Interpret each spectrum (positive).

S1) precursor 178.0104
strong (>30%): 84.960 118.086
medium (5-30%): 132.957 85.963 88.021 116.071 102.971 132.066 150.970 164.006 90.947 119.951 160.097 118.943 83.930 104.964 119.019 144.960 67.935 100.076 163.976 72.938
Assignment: Likely inorganic or metal-containing ion. Eluted at 568 s.

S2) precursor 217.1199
strong (>30%): 125.096 [C8H13O+ (C4H5NaO lost)] 203.127 97.101 [C7H13+]
medium (5-30%): 107.085 [C8H11+] 153.091 [C9H13O2+ (C3H5Na lost)] 135.080 [C9H11O+ (C3H7NaO lost)] 83.085 [C6H11+] 157.123 [C9H17O2+ (C3HNa lost)] 55.054 [C4H7+] 203.017
weak (<5%): 93.069 [C7H9+] 79.054 [C6H7+] 185.118 67.054 [C5H7+] 81.070 [C6H9+] 171.100 69.034 185.007 204.130 126.100 189.000 202.964
Assignment: Ion formula probably C12H18NaO2+. Another ion of the same compound would help confirm this. Eluted at 639 s.

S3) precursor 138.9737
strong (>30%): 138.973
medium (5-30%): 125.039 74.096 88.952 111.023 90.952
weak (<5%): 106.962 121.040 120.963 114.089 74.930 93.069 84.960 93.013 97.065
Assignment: Precursor loses H2O to 120.963. Eluted at 687 s.

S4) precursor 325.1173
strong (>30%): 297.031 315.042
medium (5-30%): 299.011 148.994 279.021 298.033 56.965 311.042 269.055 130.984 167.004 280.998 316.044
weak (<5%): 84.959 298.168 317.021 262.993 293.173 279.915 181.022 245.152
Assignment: Composition C14H23NaO5P+; not identified further. Another ion of the same compound would help confirm this. Much of the strong signal is not assigned to this ion. Eluted at 753 s.

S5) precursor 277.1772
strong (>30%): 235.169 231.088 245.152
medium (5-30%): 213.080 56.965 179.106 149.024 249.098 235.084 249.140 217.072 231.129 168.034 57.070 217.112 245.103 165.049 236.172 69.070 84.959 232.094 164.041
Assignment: Precursor loses CH4O to 245.152. Eluted at 753 s.

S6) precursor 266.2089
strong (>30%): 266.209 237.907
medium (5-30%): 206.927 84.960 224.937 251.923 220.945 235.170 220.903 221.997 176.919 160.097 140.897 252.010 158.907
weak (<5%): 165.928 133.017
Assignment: Composition C14H29NNaO2+; not identified further. Another ion of the same compound would help confirm this. Eluted at 760 s.

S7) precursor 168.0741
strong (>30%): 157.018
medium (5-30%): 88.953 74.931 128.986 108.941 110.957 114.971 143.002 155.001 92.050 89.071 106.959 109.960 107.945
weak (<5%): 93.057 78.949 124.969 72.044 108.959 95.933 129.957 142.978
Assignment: No confident match or formula. Eluted at 763 s.

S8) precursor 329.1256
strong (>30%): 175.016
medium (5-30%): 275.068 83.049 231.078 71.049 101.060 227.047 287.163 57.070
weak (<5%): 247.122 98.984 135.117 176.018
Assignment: Not annotated. Eluted at 801 s.

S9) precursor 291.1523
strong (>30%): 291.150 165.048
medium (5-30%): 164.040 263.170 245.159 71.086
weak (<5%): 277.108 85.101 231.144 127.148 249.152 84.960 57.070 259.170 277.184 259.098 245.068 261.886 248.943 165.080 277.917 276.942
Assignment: No confident match or formula. Eluted at 813 s.

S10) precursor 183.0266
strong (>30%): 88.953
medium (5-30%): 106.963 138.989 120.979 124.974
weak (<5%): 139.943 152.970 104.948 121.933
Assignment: Likely inorganic or metal-containing ion. Eluted at 816 s.

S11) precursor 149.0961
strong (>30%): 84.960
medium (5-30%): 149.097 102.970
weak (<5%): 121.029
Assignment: Ion formula probably C10H13O+. Much of the strong signal is not assigned to this ion. Eluted at 836 s.

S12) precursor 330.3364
strong (>30%): 330.336 [precursor]
medium (5-30%): 98.984 88.076
weak (<5%): 106.086 312.326 [C20H42NO+ (H2O lost)] 299.159 70.065 57.070 [C4H9+] 71.085 [C5H11+] 84.959 102.091 85.101 [C6H13+] 176.989 298.043 316.055 60.081 101.060 [C5H9O2+] 119.894 113.069 150.846
Assignment: Composition C20H44NO2+; not identified further. Eluted at 855 s.

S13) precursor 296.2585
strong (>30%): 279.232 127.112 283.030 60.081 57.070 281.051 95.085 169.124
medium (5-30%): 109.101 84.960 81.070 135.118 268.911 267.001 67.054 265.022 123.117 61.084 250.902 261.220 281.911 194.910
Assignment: Precursor loses NH3 to 279.232, H2O + NH3 to 261.220. Eluted at 859 s.

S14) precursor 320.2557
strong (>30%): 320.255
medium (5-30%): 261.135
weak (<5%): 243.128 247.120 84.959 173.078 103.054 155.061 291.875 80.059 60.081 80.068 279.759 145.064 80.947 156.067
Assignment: Not annotated. Eluted at 876 s.

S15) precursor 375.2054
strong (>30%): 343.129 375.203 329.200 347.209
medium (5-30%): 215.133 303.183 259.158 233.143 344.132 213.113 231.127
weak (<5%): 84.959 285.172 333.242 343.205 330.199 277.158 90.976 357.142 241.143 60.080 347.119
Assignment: Precursor loses CO to 347.209, CH2O2 to 329.200. Eluted at 889 s.

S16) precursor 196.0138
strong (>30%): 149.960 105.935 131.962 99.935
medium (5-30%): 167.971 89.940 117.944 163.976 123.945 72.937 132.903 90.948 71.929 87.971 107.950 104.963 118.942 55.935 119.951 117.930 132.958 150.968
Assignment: Likely inorganic or metal-containing ion. Eluted at 896 s.

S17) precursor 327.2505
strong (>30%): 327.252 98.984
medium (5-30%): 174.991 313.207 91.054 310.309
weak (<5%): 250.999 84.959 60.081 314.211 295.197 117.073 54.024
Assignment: No confident match or formula. Eluted at 920 s.

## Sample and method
Organism listed for the study: Mus musculus
Acquired on: Q Exactive HF
Project: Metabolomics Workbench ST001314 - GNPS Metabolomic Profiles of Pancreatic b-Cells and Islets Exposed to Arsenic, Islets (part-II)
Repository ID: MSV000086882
